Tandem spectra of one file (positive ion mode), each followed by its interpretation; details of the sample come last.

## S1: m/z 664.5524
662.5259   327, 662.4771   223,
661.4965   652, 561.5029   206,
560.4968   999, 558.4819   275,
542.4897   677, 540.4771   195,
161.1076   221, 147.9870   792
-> Small ions: 161.1076 C10H13N2+. No confident formula. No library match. Eluted at 602 s.

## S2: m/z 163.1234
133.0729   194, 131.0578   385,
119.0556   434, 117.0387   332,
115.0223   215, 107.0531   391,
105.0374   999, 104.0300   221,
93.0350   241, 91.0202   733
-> No confident formula. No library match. Eluted at 414 s.

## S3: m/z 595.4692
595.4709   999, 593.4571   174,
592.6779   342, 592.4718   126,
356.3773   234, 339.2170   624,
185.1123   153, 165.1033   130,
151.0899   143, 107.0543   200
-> No confident formula. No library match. Eluted at 655 s.

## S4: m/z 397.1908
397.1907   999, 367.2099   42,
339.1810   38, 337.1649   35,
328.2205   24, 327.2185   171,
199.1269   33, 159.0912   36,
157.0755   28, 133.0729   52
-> No confident formula. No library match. Eluted at 317 s.

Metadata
Source: Sarcophyton glaucum
MS platform: maXis
Latitude and longitude as deposited: 7.21 N, 134.38 E
Strain: S. glaucum clade D
Method: C18 reverse phase, ESI positive, maXis
Setting: Neco Channel
Extract: dichloromethane-methanol (1:1)
Material: soft coral crude extract
Data set: Sarcophyton coral samples from Palau
